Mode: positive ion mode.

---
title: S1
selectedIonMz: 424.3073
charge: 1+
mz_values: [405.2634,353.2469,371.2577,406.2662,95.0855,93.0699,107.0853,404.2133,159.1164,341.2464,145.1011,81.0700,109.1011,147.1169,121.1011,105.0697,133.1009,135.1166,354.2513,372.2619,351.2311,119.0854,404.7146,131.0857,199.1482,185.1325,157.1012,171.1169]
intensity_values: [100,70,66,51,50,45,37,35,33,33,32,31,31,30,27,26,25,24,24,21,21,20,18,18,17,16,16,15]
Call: C24H42NO5+; most likely C24H38O5 as [M+NH4]+. No structure assigned. Likely class: Steroids and steroid derivatives. Confidence 0.94. Observed at 250 s.
Peak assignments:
  81.0700 C6H9+
  93.0699 C7H9+
  95.0855 C7H11+
  105.0697 C8H9+
  107.0853 C8H11+
  109.1011 C8H13+
  119.0854 C9H11+
  121.1011 C9H13+
  131.0857 C10H11+
  133.1009 C10H13+
  135.1166 C10H15+
  145.1011 C11H13+
  147.1169 C11H15+
  157.1012 C12H13+
  159.1164 C12H15+
  171.1169 C13H15+
  185.1325 C14H17+
  199.1482 C15H19+
  341.2464 C23H33O2+
  353.2469 C24H33O2+
  371.2577 C24H35O3+
Ranked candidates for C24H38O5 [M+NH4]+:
  3-Dehydrocholic acid, CC(CCC(=O)O)C1CCC2C3C(O)CC4CC(=O)CCC4(C)C3CC(O)C12C 16%
  none of these 84%

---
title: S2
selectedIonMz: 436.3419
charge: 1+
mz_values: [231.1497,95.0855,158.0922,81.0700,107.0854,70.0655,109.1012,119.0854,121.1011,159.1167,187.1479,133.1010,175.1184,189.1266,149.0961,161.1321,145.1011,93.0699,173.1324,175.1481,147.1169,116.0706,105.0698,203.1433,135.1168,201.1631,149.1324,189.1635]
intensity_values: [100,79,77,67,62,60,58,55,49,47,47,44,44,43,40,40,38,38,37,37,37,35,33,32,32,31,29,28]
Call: Ion formula probably C26H46NO4+. Confidence 0.56. Observed at 299 s.
Peak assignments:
  70.0655 C4H8N+
  81.0700 C6H9+
  93.0699 C7H9+
  95.0855 C7H11+
  105.0698 C8H9+
  107.0854 C8H11+
  109.1012 C8H13+
  116.0706 C5H10NO2+
  119.0854 C9H11+
  121.1011 C9H13+
  133.1010 C10H13+
  135.1168 C10H15+
  145.1011 C11H13+
  147.1169 C11H15+
  149.0961 C10H13O+
  149.1324 C11H17+
  159.1167 C12H15+
  161.1321 C12H17+
  173.1324 C13H17+
  175.1481 C13H19+
  187.1479 C14H19+
  189.1266 C13H17O+
  189.1635 C14H21+
  201.1631 C15H21+
  203.1433 C14H19O+

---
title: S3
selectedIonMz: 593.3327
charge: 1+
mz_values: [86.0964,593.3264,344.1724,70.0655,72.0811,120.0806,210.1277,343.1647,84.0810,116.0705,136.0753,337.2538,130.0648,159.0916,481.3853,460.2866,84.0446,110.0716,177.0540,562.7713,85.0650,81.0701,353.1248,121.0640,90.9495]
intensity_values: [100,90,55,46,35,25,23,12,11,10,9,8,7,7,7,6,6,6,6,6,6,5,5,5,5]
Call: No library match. No confident formula. Small ions: 159.0916 C10H11N2+, 130.0648 C9H8N+, 116.0705 C5H10NO2+, 86.0964 C5H12N+, 84.0810 C5H10N+, 84.0446 C4H6NO+, 81.0701 C6H9+, 72.0811 C4H10N+, 70.0655 C4H8N+. Commonly read as 86.0964 (leucine or isoleucine immonium), 70.0655 (proline immonium), though other structures fit. Observed at 211 s.

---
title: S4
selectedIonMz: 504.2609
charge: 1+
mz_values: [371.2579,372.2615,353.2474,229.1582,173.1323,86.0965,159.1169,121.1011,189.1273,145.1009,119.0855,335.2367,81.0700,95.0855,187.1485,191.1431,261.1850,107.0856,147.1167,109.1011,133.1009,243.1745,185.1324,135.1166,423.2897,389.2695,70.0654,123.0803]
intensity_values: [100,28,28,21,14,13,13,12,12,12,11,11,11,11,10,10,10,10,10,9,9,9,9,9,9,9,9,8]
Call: Composition C24H42NO8S+; not identified further. Observed at 213 s.

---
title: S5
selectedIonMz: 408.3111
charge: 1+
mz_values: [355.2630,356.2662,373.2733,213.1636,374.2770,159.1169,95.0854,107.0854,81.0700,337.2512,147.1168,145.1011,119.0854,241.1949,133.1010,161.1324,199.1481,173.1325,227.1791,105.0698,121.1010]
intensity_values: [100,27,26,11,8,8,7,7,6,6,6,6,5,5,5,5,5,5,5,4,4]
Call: Tentatively 7alpha-hydroxy-3-oxo-5beta-cholan-24-oate, CC(CCC(=O)O)C1CCC2C3C(O)CC4CC(=O)CCC4(C)C3CCC12C or a related isomer (C24H38O4, [M+NH4]+). Likely class: Steroids and steroid derivatives. Confidence 0.69. Observed at 246 s.
Peak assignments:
  81.0700 C6H9+
  95.0854 C7H11+
  105.0698 C8H9+
  107.0854 C8H11+
  119.0854 C9H11+
  121.1010 C9H13+
  133.1010 C10H13+
  145.1011 C11H13+
  147.1168 C11H15+
  159.1169 C12H15+
  161.1324 C12H17+
  173.1325 C13H17+
  199.1481 C15H19+
  213.1636 C16H21+
  337.2512 C24H33O+
  355.2630 C24H35O2+
  373.2733 C24H37O3+
Ranked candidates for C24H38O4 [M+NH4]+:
  Apocholic acid, CC(CCC(=O)O)C1CCC2=C3CCC4CC(O)CCC4(C)C3CC(O)C21C 30%
  7alpha-hydroxy-3-oxo-5beta-cholan-24-oate, CC(CCC(=O)O)C1CCC2C3C(O)CC4CC(=O)CCC4(C)C3CCC12C 12%
  none of these 58%

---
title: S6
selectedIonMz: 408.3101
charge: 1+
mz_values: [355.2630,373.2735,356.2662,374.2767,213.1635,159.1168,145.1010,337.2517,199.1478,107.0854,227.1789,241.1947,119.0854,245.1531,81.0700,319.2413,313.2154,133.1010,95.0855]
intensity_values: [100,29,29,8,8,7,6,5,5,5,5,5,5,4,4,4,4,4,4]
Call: Tentatively 7alpha-hydroxy-3-oxo-5beta-cholan-24-oate, CC(CCC(=O)O)C1CCC2C3C(O)CC4CC(=O)CCC4(C)C3CCC12C or a related isomer (C24H38O4, [M+NH4]+). Likely class: Steroids and steroid derivatives. Confidence 0.69. Observed at 224 s.
Peak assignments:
  81.0700 C6H9+
  95.0855 C7H11+
  107.0854 C8H11+
  119.0854 C9H11+
  133.1010 C10H13+
  145.1010 C11H13+
  159.1168 C12H15+
  199.1478 C15H19+
  213.1635 C16H21+
  313.2154 C21H29O2+
  319.2413 C24H31+
  337.2517 C24H33O+
  355.2630 C24H35O2+
  373.2735 C24H37O3+
Ranked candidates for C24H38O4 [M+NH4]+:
  Apocholic acid, CC(CCC(=O)O)C1CCC2=C3CCC4CC(O)CCC4(C)C3CC(O)C21C 30%
  7alpha-hydroxy-3-oxo-5beta-cholan-24-oate, CC(CCC(=O)O)C1CCC2C3C(O)CC4CC(=O)CCC4(C)C3CCC12C 12%
  none of these 58%

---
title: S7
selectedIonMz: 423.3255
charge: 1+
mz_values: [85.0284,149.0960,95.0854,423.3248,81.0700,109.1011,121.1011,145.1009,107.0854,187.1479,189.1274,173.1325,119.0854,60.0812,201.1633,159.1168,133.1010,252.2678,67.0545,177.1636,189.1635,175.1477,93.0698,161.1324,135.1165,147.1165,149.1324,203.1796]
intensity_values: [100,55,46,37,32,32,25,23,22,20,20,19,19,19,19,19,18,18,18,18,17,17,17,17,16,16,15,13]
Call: Ion formula probably C29H43O2+. This ion alone may not settle the call. Confidence 0.90. Observed at 304 s.
Peak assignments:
  67.0545 C5H7+
  81.0700 C6H9+
  85.0284 C4H5O2+
  93.0698 C7H9+
  95.0854 C7H11+
  107.0854 C8H11+
  109.1011 C8H13+
  119.0854 C9H11+
  121.1011 C9H13+
  133.1010 C10H13+
  135.1165 C10H15+
  145.1009 C11H13+
  147.1165 C11H15+
  149.0960 C10H13O+
  149.1324 C11H17+
  159.1168 C12H15+
  161.1324 C12H17+
  173.1325 C13H17+
  175.1477 C13H19+
  177.1636 C13H21+
  187.1479 C14H19+
  189.1274 C13H17O+
  189.1635 C14H21+
  201.1633 C15H21+
  203.1796 C15H23+
  423.3248 precursor

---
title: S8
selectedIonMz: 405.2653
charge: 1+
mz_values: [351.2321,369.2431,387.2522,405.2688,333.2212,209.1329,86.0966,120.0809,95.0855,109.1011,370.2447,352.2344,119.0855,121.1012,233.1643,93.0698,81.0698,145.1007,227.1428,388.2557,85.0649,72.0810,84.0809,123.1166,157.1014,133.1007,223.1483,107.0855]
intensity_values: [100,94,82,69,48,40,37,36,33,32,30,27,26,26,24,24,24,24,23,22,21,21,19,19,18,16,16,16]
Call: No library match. No confident formula. Neutral losses: 2 H2O to 369.2431, 3 H2O to 351.2321. Small ions: 157.1014 C12H13+, 145.1007 C11H13+, 133.1007 C10H13+, 123.1166 C9H15+, 121.1012 C9H13+, 119.0855 C9H11+, 109.1011 C8H13+, 107.0855 C8H11+, 95.0855 C7H11+, 93.0698 C7H9+, 86.0966 C5H12N+, 84.0809 C5H10N+, 81.0698 C6H9+, 72.0810 C4H10N+. Commonly read as 86.0966 (leucine or isoleucine immonium), 84.0809 (lysine or pipecolate immonium), though other structures fit. Observed at 208 s.

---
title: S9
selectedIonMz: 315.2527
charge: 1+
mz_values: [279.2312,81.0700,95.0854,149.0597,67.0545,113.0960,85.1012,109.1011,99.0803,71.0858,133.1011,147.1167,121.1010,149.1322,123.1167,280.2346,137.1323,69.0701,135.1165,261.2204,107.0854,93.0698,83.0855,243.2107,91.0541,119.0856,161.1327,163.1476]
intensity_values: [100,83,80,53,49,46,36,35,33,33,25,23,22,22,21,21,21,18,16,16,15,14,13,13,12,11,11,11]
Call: Tentatively the lipid FA 18:1;O2 (C18H34O4, [M+H]+). Confidence 0.50. Observed at 289 s.
Peak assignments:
  67.0545 C5H7+
  69.0701 C5H9+
  71.0858 C5H11+
  81.0700 C6H9+
  83.0855 C6H11+
  85.1012 C6H13+
  91.0541 C7H7+
  93.0698 C7H9+
  95.0854 C7H11+
  99.0803 C6H11O+
  107.0854 C8H11+
  109.1011 C8H13+
  113.0960 C7H13O+
  119.0856 C9H11+
  121.1010 C9H13+
  123.1167 C9H15+
  133.1011 C10H13+
  135.1165 C10H15+
  137.1323 C10H17+
  147.1167 C11H15+
  149.1322 C11H17+
  161.1327 C12H17+
  163.1476 C12H19+
  243.2107 C18H27+
  261.2204 C18H29O+
  279.2312 C18H31O2+

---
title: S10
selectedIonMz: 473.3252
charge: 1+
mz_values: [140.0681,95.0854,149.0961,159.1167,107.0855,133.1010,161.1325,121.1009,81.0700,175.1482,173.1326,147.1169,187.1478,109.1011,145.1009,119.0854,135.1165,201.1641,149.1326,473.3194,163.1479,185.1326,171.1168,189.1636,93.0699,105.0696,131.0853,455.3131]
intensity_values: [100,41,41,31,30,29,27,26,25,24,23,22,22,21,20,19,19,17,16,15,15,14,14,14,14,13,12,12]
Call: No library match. No confident formula. Neutral losses: H2O to 455.3131. Small ions: 173.1326 C13H17+, 171.1168 C13H15+, 163.1479 C12H19+, 161.1325 C12H17+, 159.1167 C12H15+, 149.1326 C11H17+, 147.1169 C11H15+, 145.1009 C11H13+, 135.1165 C10H15+, 133.1010 C10H13+, 131.0853 C10H11+, 121.1009 C9H13+, 119.0854 C9H11+, 109.1011 C8H13+, 107.0855 C8H11+, 105.0696 C8H9+, 95.0854 C7H11+, 93.0699 C7H9+, 81.0700 C6H9+. Observed at 227 s.

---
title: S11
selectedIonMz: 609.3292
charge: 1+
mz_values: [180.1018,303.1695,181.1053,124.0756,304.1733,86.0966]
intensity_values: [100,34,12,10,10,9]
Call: Ion formula probably C33H45N4O7+. Confidence 0.52. Observed at 214 s.
Peak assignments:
  86.0966 C5H12N+
  124.0756 C7H10NO+
  180.1018 C10H14NO2+
  303.1695 C17H23N2O3+

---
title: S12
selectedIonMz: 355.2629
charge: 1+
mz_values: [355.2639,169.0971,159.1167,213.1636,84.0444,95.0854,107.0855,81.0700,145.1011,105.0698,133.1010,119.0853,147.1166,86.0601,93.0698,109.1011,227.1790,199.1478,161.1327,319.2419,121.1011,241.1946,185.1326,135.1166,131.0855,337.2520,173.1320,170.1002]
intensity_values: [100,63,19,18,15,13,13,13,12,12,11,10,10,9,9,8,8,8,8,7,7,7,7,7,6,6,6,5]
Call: Ion formula probably C24H35O2+. May be an in-source fragment. Confidence 0.89. Observed at 249 s.
Peak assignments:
  81.0700 C6H9+
  93.0698 C7H9+
  95.0854 C7H11+
  105.0698 C8H9+
  107.0855 C8H11+
  109.1011 C8H13+
  119.0853 C9H11+
  121.1011 C9H13+
  131.0855 C10H11+
  133.1010 C10H13+
  135.1166 C10H15+
  145.1011 C11H13+
  147.1166 C11H15+
  159.1167 C12H15+
  161.1327 C12H17+
  173.1320 C13H17+
  185.1326 C14H17+
  199.1478 C15H19+
  213.1636 C16H21+
  227.1790 C17H23+
  241.1946 C18H25+
  319.2419 C24H31+
  337.2520 C24H33O+
  355.2639 precursor

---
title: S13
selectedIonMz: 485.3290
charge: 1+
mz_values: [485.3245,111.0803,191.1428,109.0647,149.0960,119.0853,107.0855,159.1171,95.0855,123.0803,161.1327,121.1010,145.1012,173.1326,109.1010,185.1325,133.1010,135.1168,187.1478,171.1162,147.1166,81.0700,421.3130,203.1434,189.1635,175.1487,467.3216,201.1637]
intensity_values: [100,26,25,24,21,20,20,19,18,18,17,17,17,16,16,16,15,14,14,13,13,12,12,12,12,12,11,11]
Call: Ion formula probably C30H45O5+. This scan alone may not settle the call. Confidence 0.87. Observed at 275 s.
Peak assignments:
  81.0700 C6H9+
  95.0855 C7H11+
  107.0855 C8H11+
  109.0647 C7H9O+
  109.1010 C8H13+
  111.0803 C7H11O+
  119.0853 C9H11+
  121.1010 C9H13+
  123.0803 C8H11O+
  133.1010 C10H13+
  135.1168 C10H15+
  145.1012 C11H13+
  147.1166 C11H15+
  149.0960 C10H13O+
  159.1171 C12H15+
  161.1327 C12H17+
  171.1162 C13H15+
  173.1326 C13H17+
  175.1487 C13H19+
  185.1325 C14H17+
  187.1478 C14H19+
  189.1635 C14H21+
  191.1428 C13H19O+
  201.1637 C15H21+
  203.1434 C14H19O+
  485.3245 precursor

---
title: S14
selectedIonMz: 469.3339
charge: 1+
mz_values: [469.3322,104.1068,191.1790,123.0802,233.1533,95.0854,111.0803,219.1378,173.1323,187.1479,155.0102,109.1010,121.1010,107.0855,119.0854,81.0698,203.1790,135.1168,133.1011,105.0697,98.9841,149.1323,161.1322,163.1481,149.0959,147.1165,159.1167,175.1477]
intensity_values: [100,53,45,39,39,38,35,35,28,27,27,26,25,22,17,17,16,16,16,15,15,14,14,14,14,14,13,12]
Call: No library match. No confident formula. Small ions: 173.1323 C13H17+, 163.1481 C12H19+, 161.1322 C12H17+, 159.1167 C12H15+, 149.1323 C11H17+, 147.1165 C11H15+, 135.1168 C10H15+, 133.1011 C10H13+, 121.1010 C9H13+, 119.0854 C9H11+, 109.1010 C8H13+, 107.0855 C8H11+, 105.0697 C8H9+, 104.1068 C5H14NO+, 95.0854 C7H11+, 81.0698 C6H9+. Commonly read as 104.1068 (choline), though other structures fit. Observed at 304 s.

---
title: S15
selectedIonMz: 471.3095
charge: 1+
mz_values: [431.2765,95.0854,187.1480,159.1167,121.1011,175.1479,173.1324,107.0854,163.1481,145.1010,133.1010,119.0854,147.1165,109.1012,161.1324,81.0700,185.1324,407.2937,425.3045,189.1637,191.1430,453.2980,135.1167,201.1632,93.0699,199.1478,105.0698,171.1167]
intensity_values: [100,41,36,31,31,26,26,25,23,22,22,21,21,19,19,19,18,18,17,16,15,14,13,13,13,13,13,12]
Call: C29H43O5+; most likely C29H42O5 as [M+H]+. No structure assigned. Confidence 0.75. Observed at 243 s.
Peak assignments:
  81.0700 C6H9+
  93.0699 C7H9+
  95.0854 C7H11+
  105.0698 C8H9+
  107.0854 C8H11+
  109.1012 C8H13+
  119.0854 C9H11+
  121.1011 C9H13+
  133.1010 C10H13+
  135.1167 C10H15+
  145.1010 C11H13+
  147.1165 C11H15+
  159.1167 C12H15+
  161.1324 C12H17+
  163.1481 C12H19+
  171.1167 C13H15+
  173.1324 C13H17+
  175.1479 C13H19+
  185.1324 C14H17+
  187.1480 C14H19+
  189.1637 C14H21+
  191.1430 C13H19O+
  199.1478 C15H19+
  201.1632 C15H21+
  407.2937 C28H39O2+
  425.3045 C28H41O3+
  431.2765 C26H39O5+
  453.2980 C29H41O4+

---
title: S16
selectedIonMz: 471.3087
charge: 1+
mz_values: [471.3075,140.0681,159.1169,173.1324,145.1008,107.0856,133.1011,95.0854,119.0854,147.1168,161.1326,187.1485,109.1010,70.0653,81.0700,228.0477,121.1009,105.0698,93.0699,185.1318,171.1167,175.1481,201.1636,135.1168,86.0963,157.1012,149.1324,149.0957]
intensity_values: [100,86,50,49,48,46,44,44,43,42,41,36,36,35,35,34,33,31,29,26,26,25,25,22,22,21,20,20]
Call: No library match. No confident formula. Small ions: 173.1324 C13H17+, 171.1167 C13H15+, 161.1326 C12H17+, 159.1169 C12H15+, 157.1012 C12H13+, 149.1324 C11H17+, 147.1168 C11H15+, 145.1008 C11H13+, 135.1168 C10H15+, 133.1011 C10H13+, 121.1009 C9H13+, 119.0854 C9H11+, 109.1010 C8H13+, 107.0856 C8H11+, 105.0698 C8H9+, 95.0854 C7H11+, 93.0699 C7H9+, 86.0963 C5H12N+, 81.0700 C6H9+, 70.0653 C4H8N+. Commonly read as 86.0963 (leucine or isoleucine immonium), 70.0653 (proline immonium), though other structures fit. Observed at 230 s.

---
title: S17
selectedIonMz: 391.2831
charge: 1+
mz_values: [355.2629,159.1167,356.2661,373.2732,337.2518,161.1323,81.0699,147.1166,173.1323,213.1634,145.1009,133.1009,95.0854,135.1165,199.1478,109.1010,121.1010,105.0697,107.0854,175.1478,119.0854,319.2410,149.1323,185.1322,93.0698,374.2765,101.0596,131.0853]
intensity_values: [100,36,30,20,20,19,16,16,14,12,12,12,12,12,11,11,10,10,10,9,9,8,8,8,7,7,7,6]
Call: [M+H-H2O]+ of C24H40O5; probably cholic acid, CC(CCC(=O)O)C1CCC2C3C(O)CC4CC(O)CCC4(C)C3CC(O)C12C or a near isomer. Likely class: Steroids and steroid derivatives. Confidence 0.74. Observed at 232 s.
Peak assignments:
  81.0699 C6H9+
  93.0698 C7H9+
  95.0854 C7H11+
  101.0596 C5H9O2+
  105.0697 C8H9+
  107.0854 C8H11+
  109.1010 C8H13+
  119.0854 C9H11+
  121.1010 C9H13+
  131.0853 C10H11+
  133.1009 C10H13+
  135.1165 C10H15+
  145.1009 C11H13+
  147.1166 C11H15+
  149.1323 C11H17+
  159.1167 C12H15+
  161.1323 C12H17+
  173.1323 C13H17+
  175.1478 C13H19+
  185.1322 C14H17+
  199.1478 C15H19+
  213.1634 C16H21+
  319.2410 C24H31+
  337.2518 C24H33O+
  355.2629 C24H35O2+
  373.2732 C24H37O3+
Ranked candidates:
  cholic acid, CC(CCC(=O)O)C1CCC2C3C(O)CC4CC(O)CCC4(C)C3CC(O)C12C as [M+H-H2O]+ 35%
  CC(CCC(=O)O)C1CCC2C3CCC4CC(O)CCC4(C)C34OC4CC12C as [M+H]+ 4%
  3beta-Hydroxy-11-oxo-5beta-cholan-24-oic Acid, CC(CCC(=O)O)C1CCC2C3CCC4CC(O)CCC4(C)C3C(=O)CC12C as [M+H]+ 4%
  CC(CCC(=O)O)C1CCC2C3C(O)CC4CC(O)CCC4(C)C3C(O)CC12C as [M+H-H2O]+ 4%
  3alpha,12alpha,15alpha-Trihydroxy-5beta-cholan-24-oic Acid, CC(CCC(=O)O)C1CC(O)C2C3CCC4CC(O)CCC4(C)C3CC(O)C12C as [M+H-H2O]+ 4%
  none of these 49%

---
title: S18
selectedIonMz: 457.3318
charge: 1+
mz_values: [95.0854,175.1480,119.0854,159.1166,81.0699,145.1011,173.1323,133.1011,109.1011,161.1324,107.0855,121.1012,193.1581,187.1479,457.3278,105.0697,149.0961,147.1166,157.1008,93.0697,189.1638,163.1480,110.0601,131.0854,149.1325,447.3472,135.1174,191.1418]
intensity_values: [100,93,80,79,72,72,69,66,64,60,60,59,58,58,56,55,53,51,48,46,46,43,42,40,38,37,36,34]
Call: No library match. No confident formula. Small ions: 173.1323 C13H17+, 163.1480 C12H19+, 161.1324 C12H17+, 159.1166 C12H15+, 157.1008 C12H13+, 149.1325 C11H17+, 147.1166 C11H15+, 145.1011 C11H13+, 135.1174 C10H15+, 133.1011 C10H13+, 131.0854 C10H11+, 121.1012 C9H13+, 119.0854 C9H11+, 109.1011 C8H13+, 107.0855 C8H11+, 105.0697 C8H9+, 95.0854 C7H11+, 93.0697 C7H9+, 81.0699 C6H9+. Observed at 231 s.

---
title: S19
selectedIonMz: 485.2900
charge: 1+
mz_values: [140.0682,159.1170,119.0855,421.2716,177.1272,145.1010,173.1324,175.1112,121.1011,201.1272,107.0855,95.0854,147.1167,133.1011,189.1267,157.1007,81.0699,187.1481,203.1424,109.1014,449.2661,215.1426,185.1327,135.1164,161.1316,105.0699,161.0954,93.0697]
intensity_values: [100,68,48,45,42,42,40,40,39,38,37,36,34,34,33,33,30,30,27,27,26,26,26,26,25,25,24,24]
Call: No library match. No confident formula. Small ions: 173.1324 C13H17+, 159.1170 C12H15+, 157.1007 C12H13+, 147.1167 C11H15+, 145.1010 C11H13+, 135.1164 C10H15+, 133.1011 C10H13+, 121.1011 C9H13+, 119.0855 C9H11+, 109.1014 C8H13+, 107.0855 C8H11+, 105.0699 C8H9+, 95.0854 C7H11+, 93.0697 C7H9+, 81.0699 C6H9+. Observed at 232 s.

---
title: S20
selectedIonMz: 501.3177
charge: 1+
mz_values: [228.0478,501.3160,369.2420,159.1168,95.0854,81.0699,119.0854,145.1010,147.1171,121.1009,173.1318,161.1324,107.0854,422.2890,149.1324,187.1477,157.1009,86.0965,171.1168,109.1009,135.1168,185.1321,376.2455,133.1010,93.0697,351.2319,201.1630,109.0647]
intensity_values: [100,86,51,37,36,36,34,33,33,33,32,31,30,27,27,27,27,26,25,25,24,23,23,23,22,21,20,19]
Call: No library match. No confident formula. Small ions: 173.1318 C13H17+, 171.1168 C13H15+, 161.1324 C12H17+, 159.1168 C12H15+, 157.1009 C12H13+, 149.1324 C11H17+, 147.1171 C11H15+, 145.1010 C11H13+, 135.1168 C10H15+, 133.1010 C10H13+, 121.1009 C9H13+, 119.0854 C9H11+, 109.1009 C8H13+, 107.0854 C8H11+, 95.0854 C7H11+, 93.0697 C7H9+, 86.0965 C5H12N+, 81.0699 C6H9+. Commonly read as 86.0965 (leucine or isoleucine immonium), though other structures fit. Observed at 231 s.

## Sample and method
Source: Mus musculus
Acquired on: Q Exactive
Strain: C57BL/6N
Method: C18 UHPLC, Q Exactive, positive mode
Material: feces
Title: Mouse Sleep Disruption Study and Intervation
Keywords: Sleep Disruption
MassIVE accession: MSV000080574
